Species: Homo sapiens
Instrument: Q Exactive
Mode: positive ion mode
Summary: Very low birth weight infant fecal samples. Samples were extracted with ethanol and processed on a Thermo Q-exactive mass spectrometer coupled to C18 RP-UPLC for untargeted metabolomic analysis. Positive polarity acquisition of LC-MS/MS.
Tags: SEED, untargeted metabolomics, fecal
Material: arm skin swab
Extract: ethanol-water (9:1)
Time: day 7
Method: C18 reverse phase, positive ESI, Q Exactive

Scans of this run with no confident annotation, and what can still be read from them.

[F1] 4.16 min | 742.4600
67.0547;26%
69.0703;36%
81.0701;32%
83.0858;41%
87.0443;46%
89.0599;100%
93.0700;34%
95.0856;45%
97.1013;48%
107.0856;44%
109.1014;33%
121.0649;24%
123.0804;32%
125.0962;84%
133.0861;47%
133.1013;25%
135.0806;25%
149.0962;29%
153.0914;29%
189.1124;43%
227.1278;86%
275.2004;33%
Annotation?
Best ion formula, uncertain: C33H69NNaO15+. Another ion of the same compound would help confirm this. (p = 0.50).
Assigned peaks: 67.0547 = C5H7+ | 69.0703 = C5H9+ | 81.0701 = C6H9+ | 83.0858 = C6H11+ | 87.0443 = C4H7O2+ | 89.0599 = C4H9O2+ | 93.0700 = C7H9+ | 95.0856 = C7H11+ | 97.1013 = C7H13+ | 107.0856 = C8H11+ | 109.1014 = C8H13+ | 121.0649 = C8H9O+ | 133.0861 = C6H13O3+ | 133.1013 = C10H13+ | 135.0806 = C9H11O+ | 149.0962 = C10H13O+ | 153.0914 = C9H13O2+ | 189.1124 = C9H17O4+ | 227.1278 = C12H19O4+ | 275.2004 = C18H27O2+

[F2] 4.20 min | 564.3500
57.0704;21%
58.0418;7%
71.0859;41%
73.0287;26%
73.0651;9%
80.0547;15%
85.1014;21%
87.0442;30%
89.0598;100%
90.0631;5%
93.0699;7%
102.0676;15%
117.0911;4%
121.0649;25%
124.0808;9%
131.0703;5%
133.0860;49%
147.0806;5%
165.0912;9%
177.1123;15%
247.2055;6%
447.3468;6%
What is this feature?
Best ion formula, uncertain: C31H50NO8+. This spectrum alone may not be enough to confirm it. (p = 0.69).
Assigned peaks: 57.0704 = C4H9+ | 71.0859 = C5H11+ | 73.0287 = C3H5O2+ | 73.0651 = C4H9O+ | 85.1014 = C6H13+ | 87.0442 = C4H7O2+ | 93.0699 = C7H9+ | 117.0911 = C6H13O2+ | 121.0649 = C8H9O+ | 131.0703 = C6H11O3+ | 147.0806 = C10H11O+ | 165.0912 = C10H13O2+ | 247.2055 = C17H27O+ | 447.3468 = C28H47O4+ (loss of C3H3NO4)

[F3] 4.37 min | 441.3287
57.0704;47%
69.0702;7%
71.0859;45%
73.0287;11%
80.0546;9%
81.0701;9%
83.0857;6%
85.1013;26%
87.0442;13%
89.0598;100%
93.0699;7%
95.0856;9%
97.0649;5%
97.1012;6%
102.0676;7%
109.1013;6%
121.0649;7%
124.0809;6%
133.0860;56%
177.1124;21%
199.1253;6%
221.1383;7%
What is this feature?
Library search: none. No formula scored well. Low-mass fragments fit 109.1013 C8H13+, 97.1012 C7H13+, 95.0856 C7H11+, 93.0699 C7H9+, 89.0598 C4H9O2+, 87.0442 C4H7O2+, 85.1013 C6H13+, 83.0857 C6H11+, 81.0701 C6H9+, 73.0287 C3H5O2+, 71.0859 C5H11+, 69.0702 C5H9+, 57.0704 C4H9+. Often a marker: 89.0598 (polyethylene glycol unit); isomers are possible.

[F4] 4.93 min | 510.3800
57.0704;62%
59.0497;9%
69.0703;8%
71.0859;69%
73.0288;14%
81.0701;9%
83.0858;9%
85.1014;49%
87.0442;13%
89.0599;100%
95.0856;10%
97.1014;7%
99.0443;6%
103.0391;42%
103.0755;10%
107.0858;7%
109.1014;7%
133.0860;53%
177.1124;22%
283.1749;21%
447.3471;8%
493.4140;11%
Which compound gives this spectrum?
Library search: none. Candidate ion formulas, none certain: C29H52NO6+ 0.70. Under C29H52NO6+: assigned ions: 447.3471 C28H47O4+, 109.1014 C8H13+, 107.0858 C8H11+, 103.0755 C5H11O2+, 103.0391 C4H7O3+, 99.0443 C5H7O2+, 97.1014 C7H13+, 95.0856 C7H11+, 87.0442 C4H7O2+, 85.1014 C6H13+, 83.0858 C6H11+, 81.0701 C6H9+, 73.0288 C3H5O2+, 71.0859 C5H11+, 69.0703 C5H9+, 59.0497 C3H7O+, 57.0704 C4H9+.

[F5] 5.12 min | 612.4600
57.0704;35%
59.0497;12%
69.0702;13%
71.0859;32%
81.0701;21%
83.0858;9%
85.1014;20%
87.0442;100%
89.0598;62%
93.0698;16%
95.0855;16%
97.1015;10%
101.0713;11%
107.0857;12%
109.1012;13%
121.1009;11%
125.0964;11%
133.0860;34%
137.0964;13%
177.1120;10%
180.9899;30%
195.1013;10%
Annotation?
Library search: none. No formula scored well. Low-mass fragments fit 109.1012 C8H13+, 107.0857 C8H11+, 101.0713 C4H9N2O+, 97.1015 C7H13+, 95.0855 C7H11+, 93.0698 C7H9+, 89.0598 C4H9O2+, 87.0442 C4H7O2+, 85.1014 C6H13+, 83.0858 C6H11+, 81.0701 C6H9+, 71.0859 C5H11+, 69.0702 C5H9+, 59.0497 C3H7O+, 57.0704 C4H9+. Often a marker: 89.0598 (polyethylene glycol unit); isomers are possible.

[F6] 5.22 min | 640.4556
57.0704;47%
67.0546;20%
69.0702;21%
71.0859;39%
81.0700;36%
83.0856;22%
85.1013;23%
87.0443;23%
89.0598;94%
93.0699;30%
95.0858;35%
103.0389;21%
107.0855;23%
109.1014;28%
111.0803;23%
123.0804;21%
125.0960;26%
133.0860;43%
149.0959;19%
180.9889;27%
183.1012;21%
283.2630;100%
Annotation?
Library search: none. No formula scored well. Low-mass fragments fit 109.1014 C8H13+, 107.0855 C8H11+, 103.0389 C4H7O3+, 95.0858 C7H11+, 93.0699 C7H9+, 89.0598 C4H9O2+, 87.0443 C4H7O2+, 85.1013 C6H13+, 83.0856 C6H11+, 81.0700 C6H9+, 71.0859 C5H11+, 69.0702 C5H9+, 67.0546 C5H7+, 57.0704 C4H9+. Often a marker: 89.0598 (polyethylene glycol unit); isomers are possible.

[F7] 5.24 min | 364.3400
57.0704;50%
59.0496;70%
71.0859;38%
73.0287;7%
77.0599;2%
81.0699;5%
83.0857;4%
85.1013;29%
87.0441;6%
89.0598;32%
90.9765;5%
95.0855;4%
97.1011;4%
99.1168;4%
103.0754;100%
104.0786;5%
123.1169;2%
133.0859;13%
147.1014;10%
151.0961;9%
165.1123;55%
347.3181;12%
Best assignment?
Tentatively 1-[2-[2-(2-methoxyethoxy)ethoxy]ethoxy]tridecane, CCCCCCCCCCCCCOCCOCCOCCOC or a related isomer (C20H42O4, [M+NH4]+). Likely class: Organooxygen compounds. (p = 0.61).
Possible structures for C20H42O4 [M+NH4]+ (probability): 1-[2-[2-(2-methoxyethoxy)ethoxy]ethoxy]tridecane, CCCCCCCCCCCCCOCCOCCOCCOC, p=61% | 2-[2-(2-tetradecoxyethoxy)ethoxy]ethanol, CCCCCCCCCCCCCCOCCOCCOCCO, p=5% | none of these, p=34%
Assigned peaks: 57.0704 = C4H9+ | 59.0496 = C3H7O+ | 71.0859 = C5H11+ | 73.0287 = C3H5O2+ | 81.0699 = C6H9+ | 83.0857 = C6H11+ | 85.1013 = C6H13+ | 87.0441 = C4H7O2+ | 95.0855 = C7H11+ | 97.1011 = C7H13+ | 99.1168 = C7H15+ | 103.0754 = C5H11O2+ | 147.1014 = C7H15O3+ | 151.0961 = C6H15O4+ | 165.1123 = C7H17O4+ (loss of C13H29N) | 347.3181 = C20H43O4+ (loss of NH3)

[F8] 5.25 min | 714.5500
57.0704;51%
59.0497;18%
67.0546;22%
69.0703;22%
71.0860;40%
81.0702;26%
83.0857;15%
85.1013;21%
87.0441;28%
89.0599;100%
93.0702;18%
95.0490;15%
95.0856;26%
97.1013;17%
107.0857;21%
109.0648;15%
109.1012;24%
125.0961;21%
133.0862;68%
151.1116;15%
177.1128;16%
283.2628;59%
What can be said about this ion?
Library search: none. Candidate ion formulas, none certain: C40H76NO9+ 0.54. If right, neutral C40H75NO9, [M+H]+. Under C40H76NO9+: peaks explained: 283.2628 C18H35O2+, 151.1116 C10H15O+, 109.1012 C8H13+, 109.0648 C7H9O+, 107.0857 C8H11+, 97.1013 C7H13+, 95.0856 C7H11+, 95.0490 C6H7O+, 93.0702 C7H9+, 87.0441 C4H7O2+, 85.1013 C6H13+, 83.0857 C6H11+, 81.0702 C6H9+, 71.0860 C5H11+, 69.0703 C5H9+, 67.0546 C5H7+, 59.0497 C3H7O+, 57.0704 C4H9+.

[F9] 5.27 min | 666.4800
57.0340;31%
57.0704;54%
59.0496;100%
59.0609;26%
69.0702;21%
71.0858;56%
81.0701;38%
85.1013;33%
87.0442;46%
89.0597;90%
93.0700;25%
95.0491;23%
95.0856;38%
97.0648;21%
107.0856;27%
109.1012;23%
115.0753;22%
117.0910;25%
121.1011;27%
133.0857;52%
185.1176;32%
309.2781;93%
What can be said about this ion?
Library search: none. Candidate ion formulas, none certain: C34H68NO11+ 0.14. Low-mass fragments fit 109.1012 C8H13+, 107.0856 C8H11+, 95.0856 C7H11+, 93.0700 C7H9+, 89.0597 C4H9O2+, 87.0442 C4H7O2+, 85.1013 C6H13+, 81.0701 C6H9+, 71.0858 C5H11+, 69.0702 C5H9+, 59.0609 C2H7N2+, 59.0496 C3H7O+, 57.0704 C4H9+, 57.0340 C3H5O+. Often a marker: 89.0597 (polyethylene glycol unit); isomers are possible.

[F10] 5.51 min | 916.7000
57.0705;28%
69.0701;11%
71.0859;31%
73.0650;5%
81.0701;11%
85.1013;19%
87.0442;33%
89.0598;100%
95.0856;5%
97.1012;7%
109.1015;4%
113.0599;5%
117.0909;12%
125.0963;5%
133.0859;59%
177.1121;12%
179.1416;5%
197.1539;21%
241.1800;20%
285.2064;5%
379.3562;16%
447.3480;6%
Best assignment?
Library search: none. No formula scored well. Low-mass fragments fit 97.1012 C7H13+, 95.0856 C7H11+, 89.0598 C4H9O2+, 87.0442 C4H7O2+, 85.1013 C6H13+, 81.0701 C6H9+, 71.0859 C5H11+, 69.0701 C5H9+, 57.0705 C4H9+. Often a marker: 89.0598 (polyethylene glycol unit); isomers are possible.

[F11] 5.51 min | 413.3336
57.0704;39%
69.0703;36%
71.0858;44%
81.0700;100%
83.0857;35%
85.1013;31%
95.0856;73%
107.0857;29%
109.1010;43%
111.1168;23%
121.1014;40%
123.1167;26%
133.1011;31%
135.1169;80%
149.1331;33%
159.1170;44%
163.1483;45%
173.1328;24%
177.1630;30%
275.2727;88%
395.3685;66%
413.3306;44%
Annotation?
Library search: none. No formula scored well. Low-mass fragments fit 173.1328 C13H17+, 163.1483 C12H19+, 159.1170 C12H15+, 149.1331 C11H17+, 135.1169 C10H15+, 133.1011 C10H13+, 123.1167 C9H15+, 111.1168 C8H15+, 109.1010 C8H13+, 107.0857 C8H11+, 95.0856 C7H11+, 85.1013 C6H13+, 83.0857 C6H11+, 81.0700 C6H9+, 71.0858 C5H11+, 69.0703 C5H9+, 57.0704 C4H9+.

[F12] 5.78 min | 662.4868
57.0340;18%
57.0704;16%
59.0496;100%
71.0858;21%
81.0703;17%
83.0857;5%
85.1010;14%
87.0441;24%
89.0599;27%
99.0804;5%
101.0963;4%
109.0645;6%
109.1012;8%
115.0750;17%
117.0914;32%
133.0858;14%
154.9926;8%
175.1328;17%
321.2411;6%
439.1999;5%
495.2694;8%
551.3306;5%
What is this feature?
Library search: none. Candidate ion formulas, none certain: C35H68NO10+ 0.15. Low-mass fragments fit 109.1012 C8H13+, 89.0599 C4H9O2+, 87.0441 C4H7O2+, 85.1010 C6H13+, 81.0703 C6H9+, 71.0858 C5H11+, 59.0496 C3H7O+, 57.0704 C4H9+, 57.0340 C3H5O+. Often a marker: 89.0599 (polyethylene glycol unit); isomers are possible.

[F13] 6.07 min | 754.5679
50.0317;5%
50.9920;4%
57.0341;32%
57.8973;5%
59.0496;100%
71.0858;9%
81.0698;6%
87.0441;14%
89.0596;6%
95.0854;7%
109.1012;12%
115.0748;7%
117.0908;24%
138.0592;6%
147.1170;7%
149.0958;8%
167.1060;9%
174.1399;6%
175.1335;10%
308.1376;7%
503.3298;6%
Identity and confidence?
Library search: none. No formula scored well. Low-mass fragments fit 147.1170 C11H15+, 109.1012 C8H13+, 95.0854 C7H11+, 89.0596 C4H9O2+, 87.0441 C4H7O2+, 81.0698 C6H9+, 71.0858 C5H11+, 59.0496 C3H7O+, 57.0341 C3H5O+.

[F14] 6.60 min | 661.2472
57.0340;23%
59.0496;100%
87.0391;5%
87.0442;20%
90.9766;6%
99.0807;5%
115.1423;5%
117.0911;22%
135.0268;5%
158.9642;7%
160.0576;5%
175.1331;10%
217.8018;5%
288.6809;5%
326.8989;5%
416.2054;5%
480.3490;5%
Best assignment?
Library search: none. No formula scored well. Low-mass fragments fit 87.0442 C4H7O2+, 59.0496 C3H7O+, 57.0340 C3H5O+.
